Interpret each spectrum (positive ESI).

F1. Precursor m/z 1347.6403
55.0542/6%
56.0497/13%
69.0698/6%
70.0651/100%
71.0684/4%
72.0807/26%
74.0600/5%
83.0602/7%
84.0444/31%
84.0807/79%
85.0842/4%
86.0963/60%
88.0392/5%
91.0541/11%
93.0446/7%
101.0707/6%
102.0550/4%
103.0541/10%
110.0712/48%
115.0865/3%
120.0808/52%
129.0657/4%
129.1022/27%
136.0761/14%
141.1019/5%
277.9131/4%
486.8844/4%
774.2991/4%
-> By mass alone: 129.1022 C6H13N2O+, 120.0808 C8H10N+, 110.0712 C5H8N3+, 103.0541 C8H7+, 101.0707 C4H9N2O+, 93.0446 C5H5N2+, 91.0541 C7H7+, 88.0392 C3H6NO2+, 86.0963 C5H12N+, 84.0807 C5H10N+, 84.0444 C4H6NO+, 83.0602 C4H7N2+, 72.0807 C4H10N+, 70.0651 C4H8N+, 69.0698 C5H9+, 56.0497 C3H6N+, 55.0542 C4H7+. Often a marker: 120.0808 (phenylalanine immonium), 110.0712 (histidine immonium), 86.0963 (leucine or isoleucine immonium); isomers are possible. Elutes at 7.0 min.

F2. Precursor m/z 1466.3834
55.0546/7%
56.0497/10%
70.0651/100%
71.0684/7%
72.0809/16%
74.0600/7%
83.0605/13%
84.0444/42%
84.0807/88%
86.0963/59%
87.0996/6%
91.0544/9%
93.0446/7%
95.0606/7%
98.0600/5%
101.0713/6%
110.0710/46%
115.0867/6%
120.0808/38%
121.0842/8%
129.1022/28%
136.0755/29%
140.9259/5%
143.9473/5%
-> By mass alone: 136.0755 C8H10NO+, 129.1022 C6H13N2O+, 120.0808 C8H10N+, 115.0867 C5H11N2O+, 110.0710 C5H8N3+, 101.0713 C4H9N2O+, 95.0606 C5H7N2+, 93.0446 C5H5N2+, 91.0544 C7H7+, 86.0963 C5H12N+, 84.0807 C5H10N+, 84.0444 C4H6NO+, 83.0605 C4H7N2+, 74.0600 C3H8NO+, 72.0809 C4H10N+, 70.0651 C4H8N+, 56.0497 C3H6N+, 55.0546 C4H7+. Often a marker: 136.0755 (tyrosine immonium), 120.0808 (phenylalanine immonium), 110.0710 (histidine immonium); isomers are possible. Elutes at 7.4 min.

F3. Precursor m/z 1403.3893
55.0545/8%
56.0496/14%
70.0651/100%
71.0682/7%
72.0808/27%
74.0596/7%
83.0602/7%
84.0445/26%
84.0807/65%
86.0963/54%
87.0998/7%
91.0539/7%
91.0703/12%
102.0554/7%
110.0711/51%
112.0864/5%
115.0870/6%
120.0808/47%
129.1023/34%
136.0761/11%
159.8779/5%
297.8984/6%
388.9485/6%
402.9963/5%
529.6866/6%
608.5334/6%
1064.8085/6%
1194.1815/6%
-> By mass alone: 129.1023 C6H13N2O+, 120.0808 C8H10N+, 115.0870 C5H11N2O+, 112.0864 C5H10N3+, 110.0711 C5H8N3+, 102.0554 C4H8NO2+, 91.0539 C7H7+, 86.0963 C5H12N+, 84.0807 C5H10N+, 84.0445 C4H6NO+, 83.0602 C4H7N2+, 74.0596 C3H8NO+, 72.0808 C4H10N+, 70.0651 C4H8N+, 56.0496 C3H6N+, 55.0545 C4H7+. Often a marker: 120.0808 (phenylalanine immonium), 110.0711 (histidine immonium), 86.0963 (leucine or isoleucine immonium); isomers are possible. Elutes at 6.7 min.

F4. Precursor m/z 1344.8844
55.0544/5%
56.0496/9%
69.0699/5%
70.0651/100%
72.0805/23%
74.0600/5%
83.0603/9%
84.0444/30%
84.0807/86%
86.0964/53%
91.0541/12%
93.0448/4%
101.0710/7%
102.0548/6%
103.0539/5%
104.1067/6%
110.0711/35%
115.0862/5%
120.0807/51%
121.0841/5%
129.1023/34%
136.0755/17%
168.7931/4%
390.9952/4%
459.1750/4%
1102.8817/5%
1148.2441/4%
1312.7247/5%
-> By mass alone: 136.0755 C8H10NO+, 129.1023 C6H13N2O+, 120.0807 C8H10N+, 115.0862 C5H11N2O+, 110.0711 C5H8N3+, 104.1067 C5H14NO+, 103.0539 C8H7+, 102.0548 C4H8NO2+, 101.0710 C4H9N2O+, 91.0541 C7H7+, 86.0964 C5H12N+, 84.0807 C5H10N+, 84.0444 C4H6NO+, 83.0603 C4H7N2+, 72.0805 C4H10N+, 70.0651 C4H8N+, 69.0699 C5H9+, 56.0496 C3H6N+. Often a marker: 136.0755 (tyrosine immonium), 120.0807 (phenylalanine immonium), 110.0711 (histidine immonium); isomers are possible. Elutes at 7.0 min.

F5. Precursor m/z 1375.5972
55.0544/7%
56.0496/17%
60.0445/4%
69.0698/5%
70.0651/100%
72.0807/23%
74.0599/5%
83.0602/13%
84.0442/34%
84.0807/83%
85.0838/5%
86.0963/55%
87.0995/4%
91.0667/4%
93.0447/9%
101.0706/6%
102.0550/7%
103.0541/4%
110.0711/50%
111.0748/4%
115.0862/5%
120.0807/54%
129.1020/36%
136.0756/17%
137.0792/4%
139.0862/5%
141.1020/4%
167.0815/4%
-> By mass alone: 136.0756 C8H10NO+, 129.1020 C6H13N2O+, 120.0807 C8H10N+, 115.0862 C5H11N2O+, 110.0711 C5H8N3+, 102.0550 C4H8NO2+, 101.0706 C4H9N2O+, 93.0447 C5H5N2+, 86.0963 C5H12N+, 84.0807 C5H10N+, 84.0442 C4H6NO+, 83.0602 C4H7N2+, 72.0807 C4H10N+, 70.0651 C4H8N+, 56.0496 C3H6N+, 55.0544 C4H7+. Often a marker: 136.0756 (tyrosine immonium), 120.0807 (phenylalanine immonium), 110.0711 (histidine immonium); isomers are possible. Elutes at 6.9 min.

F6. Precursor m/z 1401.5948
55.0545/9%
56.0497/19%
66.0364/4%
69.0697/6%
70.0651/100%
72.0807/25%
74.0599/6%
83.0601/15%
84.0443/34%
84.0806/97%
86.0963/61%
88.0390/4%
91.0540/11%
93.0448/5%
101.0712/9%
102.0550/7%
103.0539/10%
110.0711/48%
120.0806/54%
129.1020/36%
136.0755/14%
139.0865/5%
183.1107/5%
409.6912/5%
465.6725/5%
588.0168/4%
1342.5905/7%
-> By mass alone: 139.0865 C7H11N2O+, 136.0755 C8H10NO+, 129.1020 C6H13N2O+, 120.0806 C8H10N+, 110.0711 C5H8N3+, 103.0539 C8H7+, 102.0550 C4H8NO2+, 101.0712 C4H9N2O+, 91.0540 C7H7+, 86.0963 C5H12N+, 84.0806 C5H10N+, 84.0443 C4H6NO+, 83.0601 C4H7N2+, 74.0599 C3H8NO+, 72.0807 C4H10N+, 70.0651 C4H8N+, 69.0697 C5H9+, 56.0497 C3H6N+, 55.0545 C4H7+. Often a marker: 120.0806 (phenylalanine immonium), 110.0711 (histidine immonium), 86.0963 (leucine or isoleucine immonium); isomers are possible. Elutes at 6.6 min.

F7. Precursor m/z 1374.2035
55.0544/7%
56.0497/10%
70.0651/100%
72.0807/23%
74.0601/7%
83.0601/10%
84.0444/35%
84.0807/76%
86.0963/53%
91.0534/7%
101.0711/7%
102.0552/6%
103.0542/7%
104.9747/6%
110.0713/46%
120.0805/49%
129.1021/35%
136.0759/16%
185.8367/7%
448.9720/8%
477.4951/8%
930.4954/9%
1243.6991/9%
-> By mass alone: 136.0759 C8H10NO+, 129.1021 C6H13N2O+, 120.0805 C8H10N+, 110.0713 C5H8N3+, 103.0542 C8H7+, 102.0552 C4H8NO2+, 101.0711 C4H9N2O+, 86.0963 C5H12N+, 84.0807 C5H10N+, 84.0444 C4H6NO+, 83.0601 C4H7N2+, 74.0601 C3H8NO+, 72.0807 C4H10N+, 70.0651 C4H8N+, 56.0497 C3H6N+, 55.0544 C4H7+. Often a marker: 136.0759 (tyrosine immonium), 120.0805 (phenylalanine immonium), 110.0713 (histidine immonium); isomers are possible. Elutes at 6.2 min.

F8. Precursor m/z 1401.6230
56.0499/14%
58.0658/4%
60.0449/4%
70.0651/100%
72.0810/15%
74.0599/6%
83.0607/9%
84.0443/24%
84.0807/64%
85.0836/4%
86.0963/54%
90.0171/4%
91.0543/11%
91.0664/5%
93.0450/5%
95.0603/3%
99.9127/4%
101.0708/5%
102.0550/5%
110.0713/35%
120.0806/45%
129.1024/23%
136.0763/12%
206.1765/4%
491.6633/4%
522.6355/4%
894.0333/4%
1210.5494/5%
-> By mass alone: 129.1024 C6H13N2O+, 120.0806 C8H10N+, 110.0713 C5H8N3+, 102.0550 C4H8NO2+, 91.0543 C7H7+, 86.0963 C5H12N+, 84.0807 C5H10N+, 84.0443 C4H6NO+, 83.0607 C4H7N2+, 74.0599 C3H8NO+, 72.0810 C4H10N+, 70.0651 C4H8N+, 56.0499 C3H6N+. Often a marker: 120.0806 (phenylalanine immonium), 110.0713 (histidine immonium), 86.0963 (leucine or isoleucine immonium); isomers are possible. Elutes at 7.1 min.

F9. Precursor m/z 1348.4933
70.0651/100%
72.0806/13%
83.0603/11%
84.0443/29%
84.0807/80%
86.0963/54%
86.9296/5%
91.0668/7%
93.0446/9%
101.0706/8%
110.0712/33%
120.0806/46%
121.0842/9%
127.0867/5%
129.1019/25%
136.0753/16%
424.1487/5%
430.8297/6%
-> By mass alone: 136.0753 C8H10NO+, 129.1019 C6H13N2O+, 127.0867 C6H11N2O+, 120.0806 C8H10N+, 110.0712 C5H8N3+, 101.0706 C4H9N2O+, 93.0446 C5H5N2+, 86.0963 C5H12N+, 84.0807 C5H10N+, 84.0443 C4H6NO+, 83.0603 C4H7N2+, 72.0806 C4H10N+, 70.0651 C4H8N+. Often a marker: 136.0753 (tyrosine immonium), 120.0806 (phenylalanine immonium), 110.0712 (histidine immonium); isomers are possible. Elutes at 6.6 min.

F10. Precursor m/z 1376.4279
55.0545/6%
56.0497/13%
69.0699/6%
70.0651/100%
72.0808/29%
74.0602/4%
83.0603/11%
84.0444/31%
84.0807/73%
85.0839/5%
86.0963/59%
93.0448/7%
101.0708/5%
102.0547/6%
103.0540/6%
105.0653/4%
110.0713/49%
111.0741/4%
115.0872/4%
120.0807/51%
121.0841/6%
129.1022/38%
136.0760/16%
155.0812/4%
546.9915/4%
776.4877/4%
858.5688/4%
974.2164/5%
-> By mass alone: 136.0760 C8H10NO+, 129.1022 C6H13N2O+, 120.0807 C8H10N+, 110.0713 C5H8N3+, 103.0540 C8H7+, 102.0547 C4H8NO2+, 93.0448 C5H5N2+, 86.0963 C5H12N+, 84.0807 C5H10N+, 84.0444 C4H6NO+, 83.0603 C4H7N2+, 72.0808 C4H10N+, 70.0651 C4H8N+, 69.0699 C5H9+, 56.0497 C3H6N+, 55.0545 C4H7+. Often a marker: 136.0760 (tyrosine immonium), 120.0807 (phenylalanine immonium), 110.0713 (histidine immonium); isomers are possible. Elutes at 6.8 min.

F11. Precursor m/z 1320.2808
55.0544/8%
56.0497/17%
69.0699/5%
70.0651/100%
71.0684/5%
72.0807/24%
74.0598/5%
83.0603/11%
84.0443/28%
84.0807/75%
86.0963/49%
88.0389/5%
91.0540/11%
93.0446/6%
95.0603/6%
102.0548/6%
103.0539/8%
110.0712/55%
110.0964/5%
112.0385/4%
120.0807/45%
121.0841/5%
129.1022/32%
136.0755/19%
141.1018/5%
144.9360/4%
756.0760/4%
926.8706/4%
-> By mass alone: 141.1018 C7H13N2O+, 136.0755 C8H10NO+, 129.1022 C6H13N2O+, 120.0807 C8H10N+, 110.0712 C5H8N3+, 103.0539 C8H7+, 102.0548 C4H8NO2+, 95.0603 C5H7N2+, 93.0446 C5H5N2+, 91.0540 C7H7+, 88.0389 C3H6NO2+, 86.0963 C5H12N+, 84.0807 C5H10N+, 84.0443 C4H6NO+, 83.0603 C4H7N2+, 74.0598 C3H8NO+, 72.0807 C4H10N+, 70.0651 C4H8N+, 69.0699 C5H9+, 56.0497 C3H6N+, 55.0544 C4H7+. Often a marker: 136.0755 (tyrosine immonium), 120.0807 (phenylalanine immonium), 110.0712 (histidine immonium); isomers are possible. Elutes at 6.4 min.

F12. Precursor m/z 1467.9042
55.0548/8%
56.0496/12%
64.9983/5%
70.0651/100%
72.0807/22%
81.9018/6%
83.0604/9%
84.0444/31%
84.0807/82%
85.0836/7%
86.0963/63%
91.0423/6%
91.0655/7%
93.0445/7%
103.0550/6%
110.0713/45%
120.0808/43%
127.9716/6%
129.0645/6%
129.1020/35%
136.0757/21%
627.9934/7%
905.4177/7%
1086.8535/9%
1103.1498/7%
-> By mass alone: 136.0757 C8H10NO+, 129.1020 C6H13N2O+, 120.0808 C8H10N+, 110.0713 C5H8N3+, 93.0445 C5H5N2+, 86.0963 C5H12N+, 84.0807 C5H10N+, 84.0444 C4H6NO+, 83.0604 C4H7N2+, 72.0807 C4H10N+, 70.0651 C4H8N+, 56.0496 C3H6N+. Often a marker: 136.0757 (tyrosine immonium), 120.0808 (phenylalanine immonium), 110.0713 (histidine immonium); isomers are possible. Elutes at 7.3 min.

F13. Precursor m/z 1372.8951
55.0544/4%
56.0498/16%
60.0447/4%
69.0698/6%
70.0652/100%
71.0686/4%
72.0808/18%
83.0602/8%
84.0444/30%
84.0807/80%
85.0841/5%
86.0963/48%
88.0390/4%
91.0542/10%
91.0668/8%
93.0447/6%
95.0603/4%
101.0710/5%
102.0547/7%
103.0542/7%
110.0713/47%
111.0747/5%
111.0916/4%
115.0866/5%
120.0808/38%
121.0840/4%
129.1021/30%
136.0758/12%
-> By mass alone: 136.0758 C8H10NO+, 129.1021 C6H13N2O+, 120.0808 C8H10N+, 115.0866 C5H11N2O+, 110.0713 C5H8N3+, 103.0542 C8H7+, 102.0547 C4H8NO2+, 101.0710 C4H9N2O+, 93.0447 C5H5N2+, 91.0542 C7H7+, 86.0963 C5H12N+, 84.0807 C5H10N+, 84.0444 C4H6NO+, 83.0602 C4H7N2+, 72.0808 C4H10N+, 70.0652 C4H8N+, 69.0698 C5H9+, 56.0498 C3H6N+. Often a marker: 120.0808 (phenylalanine immonium), 110.0713 (histidine immonium), 86.0963 (leucine or isoleucine immonium); isomers are possible. Elutes at 6.8 min.

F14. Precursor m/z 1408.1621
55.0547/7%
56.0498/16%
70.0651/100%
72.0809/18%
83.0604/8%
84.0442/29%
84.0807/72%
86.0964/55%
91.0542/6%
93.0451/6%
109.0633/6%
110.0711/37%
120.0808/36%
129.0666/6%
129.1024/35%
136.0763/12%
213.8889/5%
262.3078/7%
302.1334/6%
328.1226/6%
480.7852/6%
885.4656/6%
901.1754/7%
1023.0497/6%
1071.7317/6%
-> By mass alone: 129.1024 C6H13N2O+, 120.0808 C8H10N+, 110.0711 C5H8N3+, 93.0451 C5H5N2+, 91.0542 C7H7+, 86.0964 C5H12N+, 84.0807 C5H10N+, 84.0442 C4H6NO+, 83.0604 C4H7N2+, 72.0809 C4H10N+, 70.0651 C4H8N+, 56.0498 C3H6N+, 55.0547 C4H7+. Often a marker: 120.0808 (phenylalanine immonium), 110.0711 (histidine immonium), 86.0964 (leucine or isoleucine immonium); isomers are possible. Elutes at 6.3 min.

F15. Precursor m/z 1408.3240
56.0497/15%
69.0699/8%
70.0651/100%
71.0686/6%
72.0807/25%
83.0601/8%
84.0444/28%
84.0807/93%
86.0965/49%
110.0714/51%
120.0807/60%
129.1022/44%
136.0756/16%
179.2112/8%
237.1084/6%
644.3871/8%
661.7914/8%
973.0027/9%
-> By mass alone: 136.0756 C8H10NO+, 129.1022 C6H13N2O+, 120.0807 C8H10N+, 110.0714 C5H8N3+, 86.0965 C5H12N+, 84.0807 C5H10N+, 84.0444 C4H6NO+, 83.0601 C4H7N2+, 72.0807 C4H10N+, 70.0651 C4H8N+, 69.0699 C5H9+, 56.0497 C3H6N+. Often a marker: 136.0756 (tyrosine immonium), 120.0807 (phenylalanine immonium), 110.0714 (histidine immonium); isomers are possible. Elutes at 6.7 min.

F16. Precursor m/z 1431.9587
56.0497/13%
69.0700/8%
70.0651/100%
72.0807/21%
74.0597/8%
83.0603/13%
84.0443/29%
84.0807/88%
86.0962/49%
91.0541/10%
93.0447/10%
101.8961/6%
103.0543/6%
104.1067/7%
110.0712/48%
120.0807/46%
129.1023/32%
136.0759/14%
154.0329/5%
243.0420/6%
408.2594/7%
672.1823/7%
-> By mass alone: 136.0759 C8H10NO+, 129.1023 C6H13N2O+, 120.0807 C8H10N+, 110.0712 C5H8N3+, 104.1067 C5H14NO+, 103.0543 C8H7+, 93.0447 C5H5N2+, 91.0541 C7H7+, 86.0962 C5H12N+, 84.0807 C5H10N+, 84.0443 C4H6NO+, 83.0603 C4H7N2+, 74.0597 C3H8NO+, 72.0807 C4H10N+, 70.0651 C4H8N+, 69.0700 C5H9+, 56.0497 C3H6N+. Often a marker: 120.0807 (phenylalanine immonium), 110.0712 (histidine immonium), 86.0962 (leucine or isoleucine immonium); isomers are possible. Elutes at 7.4 min.

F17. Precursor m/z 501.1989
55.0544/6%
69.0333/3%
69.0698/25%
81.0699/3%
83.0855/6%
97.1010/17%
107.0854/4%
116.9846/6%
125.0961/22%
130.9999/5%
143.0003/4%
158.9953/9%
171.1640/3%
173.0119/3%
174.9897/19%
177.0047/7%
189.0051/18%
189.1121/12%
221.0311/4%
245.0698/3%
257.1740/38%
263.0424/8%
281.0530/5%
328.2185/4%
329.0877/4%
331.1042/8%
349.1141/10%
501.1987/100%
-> By mass alone: 125.0961 C8H13O+, 107.0854 C8H11+, 97.1010 C7H13+, 83.0855 C6H11+, 81.0699 C6H9+, 69.0698 C5H9+, 69.0333 C4H5O+, 55.0544 C4H7+. Elutes at 6.8 min.

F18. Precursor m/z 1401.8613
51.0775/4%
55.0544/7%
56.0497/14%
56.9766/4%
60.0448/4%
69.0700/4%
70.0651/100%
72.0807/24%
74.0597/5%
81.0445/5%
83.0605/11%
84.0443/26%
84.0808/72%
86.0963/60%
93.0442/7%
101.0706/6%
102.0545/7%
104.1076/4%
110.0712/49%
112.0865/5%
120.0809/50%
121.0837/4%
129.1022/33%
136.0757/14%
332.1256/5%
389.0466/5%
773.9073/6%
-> By mass alone: 136.0757 C8H10NO+, 129.1022 C6H13N2O+, 120.0809 C8H10N+, 112.0865 C5H10N3+, 110.0712 C5H8N3+, 102.0545 C4H8NO2+, 101.0706 C4H9N2O+, 93.0442 C5H5N2+, 86.0963 C5H12N+, 84.0808 C5H10N+, 84.0443 C4H6NO+, 83.0605 C4H7N2+, 72.0807 C4H10N+, 70.0651 C4H8N+, 56.0497 C3H6N+, 55.0544 C4H7+. Often a marker: 120.0809 (phenylalanine immonium), 110.0712 (histidine immonium), 86.0963 (leucine or isoleucine immonium); isomers are possible. Elutes at 7.5 min.

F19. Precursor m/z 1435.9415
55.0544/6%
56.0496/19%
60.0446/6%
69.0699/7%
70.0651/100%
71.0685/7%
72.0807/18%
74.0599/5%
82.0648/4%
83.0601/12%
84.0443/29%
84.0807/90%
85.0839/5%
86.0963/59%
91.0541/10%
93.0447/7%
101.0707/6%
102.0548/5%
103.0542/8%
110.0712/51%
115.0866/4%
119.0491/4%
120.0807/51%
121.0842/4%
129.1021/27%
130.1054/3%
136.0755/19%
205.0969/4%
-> By mass alone: 136.0755 C8H10NO+, 129.1021 C6H13N2O+, 120.0807 C8H10N+, 110.0712 C5H8N3+, 103.0542 C8H7+, 101.0707 C4H9N2O+, 93.0447 C5H5N2+, 91.0541 C7H7+, 86.0963 C5H12N+, 84.0807 C5H10N+, 84.0443 C4H6NO+, 83.0601 C4H7N2+, 72.0807 C4H10N+, 70.0651 C4H8N+, 69.0699 C5H9+, 60.0446 C2H6NO+, 56.0496 C3H6N+, 55.0544 C4H7+. Often a marker: 136.0755 (tyrosine immonium), 120.0807 (phenylalanine immonium), 110.0712 (histidine immonium); isomers are possible. Elutes at 6.3 min.

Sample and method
Species: Mus musculus
Acquired on: Q Exactive
Sample: material: blood serum; genotype: wild type; extract: 70% methanol
Title: BAAT knockout mouse metabolome
Keywords: Mouse, bile acid, BAAT
